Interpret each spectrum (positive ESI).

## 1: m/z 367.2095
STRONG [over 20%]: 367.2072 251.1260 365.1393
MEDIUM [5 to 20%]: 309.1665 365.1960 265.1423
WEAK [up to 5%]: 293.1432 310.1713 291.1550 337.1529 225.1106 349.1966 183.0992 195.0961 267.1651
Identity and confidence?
Tentative composition C18H32NaO6+. Confidence 0.76. It comes off at 3.4 min.
Annotated peaks: 183.0992 C8H16NaO3+; 251.1260 C12H20NaO4+; 291.1550 C15H24NaO4+; 309.1665 C15H26NaO5+; 349.1966 C18H30NaO5+; 367.2072 C18H32NaO6+ (precursor)

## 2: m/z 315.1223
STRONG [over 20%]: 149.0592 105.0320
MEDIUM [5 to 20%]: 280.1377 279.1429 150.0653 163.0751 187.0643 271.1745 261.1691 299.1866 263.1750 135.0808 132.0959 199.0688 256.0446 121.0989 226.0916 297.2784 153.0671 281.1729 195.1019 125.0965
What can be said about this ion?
Likely Diethylene glycol dibenzoate, O=C(OCCOCCOC(=O)c1ccccc1)c1ccccc1 or a close isomer (C18H18O5, [M+H]+). Confidence 0.71. It comes off at 3.4 min.
Annotated peaks: 105.0320 C7H5O+; 125.0965 C8H13O+; 135.0808 C9H11O+; 149.0592 C9H9O2+; 163.0751 C10H11O2+; 195.1019 C11H15O3+
Structure candidates for C18H18O5 [M+H]+, most likely first: Diethylene glycol dibenzoate, O=C(OCCOCCOC(=O)c1ccccc1)c1ccccc1, p=0.43; other, p=0.57

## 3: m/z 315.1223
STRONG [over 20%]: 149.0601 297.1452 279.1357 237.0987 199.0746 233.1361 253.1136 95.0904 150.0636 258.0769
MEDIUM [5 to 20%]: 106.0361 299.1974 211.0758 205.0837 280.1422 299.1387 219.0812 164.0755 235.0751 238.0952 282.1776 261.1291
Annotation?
Tentative composition C18H19O5+. Some main peaks are unassigned, so the spectrum may be mixed. It comes off at 3.4 min.

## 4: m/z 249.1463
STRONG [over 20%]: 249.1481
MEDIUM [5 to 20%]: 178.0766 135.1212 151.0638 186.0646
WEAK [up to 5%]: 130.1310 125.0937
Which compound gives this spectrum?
Tentative composition C15H21O3+. This scan alone may not settle the call. It comes off at 3.4 min.

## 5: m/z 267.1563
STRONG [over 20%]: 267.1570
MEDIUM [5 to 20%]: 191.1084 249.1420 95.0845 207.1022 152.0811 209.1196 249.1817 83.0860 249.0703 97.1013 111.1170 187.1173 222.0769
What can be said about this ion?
Tentative composition C15H23O4+. This scan alone may not settle the call. It comes off at 3.4 min.

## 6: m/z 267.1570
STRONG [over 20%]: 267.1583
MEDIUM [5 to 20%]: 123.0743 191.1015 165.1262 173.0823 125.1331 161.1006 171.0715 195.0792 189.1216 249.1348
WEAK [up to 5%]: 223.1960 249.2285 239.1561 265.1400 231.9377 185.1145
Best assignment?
The ion is C15H23O4+. This scan alone may not settle the call. It comes off at 3.5 min.

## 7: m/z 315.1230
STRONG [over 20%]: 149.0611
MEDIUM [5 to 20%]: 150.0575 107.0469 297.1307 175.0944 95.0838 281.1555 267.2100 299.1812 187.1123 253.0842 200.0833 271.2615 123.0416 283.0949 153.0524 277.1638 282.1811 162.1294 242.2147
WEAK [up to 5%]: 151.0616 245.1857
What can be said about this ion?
Tentative composition C18H19O5+. This scan alone may not settle the call. It comes off at 3.5 min.

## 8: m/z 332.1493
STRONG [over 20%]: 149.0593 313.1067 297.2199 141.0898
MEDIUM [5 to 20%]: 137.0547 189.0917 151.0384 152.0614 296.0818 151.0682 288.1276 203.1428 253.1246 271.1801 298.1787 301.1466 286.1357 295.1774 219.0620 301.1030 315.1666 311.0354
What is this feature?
Tentative composition C18H22NO5+. Confidence 0.81. It comes off at 3.5 min.
Annotated peaks: 141.0898 C8H13O2+; 149.0593 C9H9O2+; 151.0384 C8H7O3+; 189.0917 C12H13O2+; 203.1428 C14H19O+

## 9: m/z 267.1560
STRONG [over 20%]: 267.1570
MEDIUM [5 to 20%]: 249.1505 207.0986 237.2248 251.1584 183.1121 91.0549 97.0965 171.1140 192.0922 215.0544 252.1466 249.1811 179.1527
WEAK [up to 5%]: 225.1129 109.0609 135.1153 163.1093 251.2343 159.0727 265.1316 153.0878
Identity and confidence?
Tentative composition C13H24NaO4+. This scan alone may not settle the call. It comes off at 3.6 min.

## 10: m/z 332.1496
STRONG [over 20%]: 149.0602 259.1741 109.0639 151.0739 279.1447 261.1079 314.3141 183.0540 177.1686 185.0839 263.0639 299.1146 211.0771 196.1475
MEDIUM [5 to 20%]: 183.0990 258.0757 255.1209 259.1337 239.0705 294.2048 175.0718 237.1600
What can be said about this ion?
Tentative composition C18H22NO5+. It comes off at 3.6 min.

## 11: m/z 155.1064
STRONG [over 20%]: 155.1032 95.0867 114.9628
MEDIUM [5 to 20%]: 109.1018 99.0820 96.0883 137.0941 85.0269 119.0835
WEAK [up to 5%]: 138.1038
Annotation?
Precursor loses CH2O2 to 109.1018. Low-mass fragments fit 109.1018 C8H13+, 95.0867 C7H11+. It comes off at 3.6 min.

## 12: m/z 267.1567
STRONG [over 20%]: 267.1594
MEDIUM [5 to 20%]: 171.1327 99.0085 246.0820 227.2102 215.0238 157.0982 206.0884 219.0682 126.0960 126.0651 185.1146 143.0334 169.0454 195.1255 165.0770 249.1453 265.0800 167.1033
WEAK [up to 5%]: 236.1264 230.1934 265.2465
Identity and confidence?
Precursor loses H2O to 249.1453. It comes off at 3.6 min.

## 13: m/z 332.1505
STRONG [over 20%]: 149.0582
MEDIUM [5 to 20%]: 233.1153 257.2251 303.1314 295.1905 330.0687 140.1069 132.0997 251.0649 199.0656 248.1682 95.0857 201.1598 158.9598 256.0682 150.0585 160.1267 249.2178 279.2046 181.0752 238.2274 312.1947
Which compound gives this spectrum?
Tentative composition C18H22NO5+. This scan alone may not settle the call. It comes off at 3.6 min.

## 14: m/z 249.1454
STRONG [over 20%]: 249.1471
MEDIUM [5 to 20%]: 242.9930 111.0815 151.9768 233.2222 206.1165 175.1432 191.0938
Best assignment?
Tentative composition C13H22NaO3+. This scan alone may not settle the call. It comes off at 3.6 min.

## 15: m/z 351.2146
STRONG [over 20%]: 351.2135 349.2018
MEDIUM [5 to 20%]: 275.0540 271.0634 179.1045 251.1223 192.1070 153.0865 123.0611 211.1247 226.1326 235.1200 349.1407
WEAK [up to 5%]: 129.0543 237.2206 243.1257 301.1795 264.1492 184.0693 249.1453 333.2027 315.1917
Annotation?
Tentative composition C20H31O5+. This scan alone may not settle the call. It comes off at 3.6 min.

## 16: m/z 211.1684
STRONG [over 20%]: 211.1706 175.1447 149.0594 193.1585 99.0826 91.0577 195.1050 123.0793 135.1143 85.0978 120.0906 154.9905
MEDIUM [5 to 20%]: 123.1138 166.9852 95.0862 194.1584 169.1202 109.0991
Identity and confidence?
Tentative composition C13H23O2+. It comes off at 3.6 min.

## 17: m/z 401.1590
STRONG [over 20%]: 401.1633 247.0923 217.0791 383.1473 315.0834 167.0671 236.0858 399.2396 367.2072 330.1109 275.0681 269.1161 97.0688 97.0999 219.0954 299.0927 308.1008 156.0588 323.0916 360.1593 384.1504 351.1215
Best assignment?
Precursor loses H2O to 383.1473, C5H8O4 to 269.1161. Low-mass fragments fit 97.0999 C7H13+. It comes off at 3.6 min.

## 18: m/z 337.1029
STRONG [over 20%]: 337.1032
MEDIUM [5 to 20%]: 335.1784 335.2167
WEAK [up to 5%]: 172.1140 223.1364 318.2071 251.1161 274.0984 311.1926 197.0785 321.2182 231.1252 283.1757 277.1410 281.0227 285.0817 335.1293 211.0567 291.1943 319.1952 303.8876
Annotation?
Tentative composition C18H18NaO5+. This ion alone may not settle the call. It comes off at 3.7 min.

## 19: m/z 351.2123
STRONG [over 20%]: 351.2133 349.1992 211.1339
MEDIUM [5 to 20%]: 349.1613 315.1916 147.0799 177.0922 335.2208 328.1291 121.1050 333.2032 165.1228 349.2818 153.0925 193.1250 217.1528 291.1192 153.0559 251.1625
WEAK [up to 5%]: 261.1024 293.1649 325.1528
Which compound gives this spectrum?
Tentative composition C18H32NaO5+. This ion alone may not settle the call. It comes off at 3.7 min.

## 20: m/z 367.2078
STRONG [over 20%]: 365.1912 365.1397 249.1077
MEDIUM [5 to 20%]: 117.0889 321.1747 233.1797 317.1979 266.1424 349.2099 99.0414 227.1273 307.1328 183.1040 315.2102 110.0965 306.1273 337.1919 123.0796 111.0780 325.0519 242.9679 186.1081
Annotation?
Tentative composition C20H31O6+. This scan alone may not settle the call. Some main peaks are unassigned, so the spectrum may be mixed. It comes off at 3.7 min.

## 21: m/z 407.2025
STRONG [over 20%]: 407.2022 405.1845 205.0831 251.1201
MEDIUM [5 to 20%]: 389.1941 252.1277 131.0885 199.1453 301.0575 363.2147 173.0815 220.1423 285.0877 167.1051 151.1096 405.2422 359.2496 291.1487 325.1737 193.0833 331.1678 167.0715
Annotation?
Tentative composition C22H31O7+. This scan alone may not settle the call. It comes off at 3.7 min.

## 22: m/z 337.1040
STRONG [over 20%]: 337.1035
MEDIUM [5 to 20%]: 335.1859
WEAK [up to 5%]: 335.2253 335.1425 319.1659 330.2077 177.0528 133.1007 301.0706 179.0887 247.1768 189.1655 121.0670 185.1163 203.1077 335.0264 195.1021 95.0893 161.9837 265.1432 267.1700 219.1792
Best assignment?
Tentative composition C18H18NaO5+. This ion alone may not settle the call. It comes off at 3.7 min.

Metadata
MS platform: maXis
Study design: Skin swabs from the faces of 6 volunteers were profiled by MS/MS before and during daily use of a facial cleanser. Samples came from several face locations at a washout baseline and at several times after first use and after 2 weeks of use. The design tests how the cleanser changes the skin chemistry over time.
Run type: blank
Data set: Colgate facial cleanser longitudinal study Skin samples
Keywords: Facial cleanser, skin, temporal
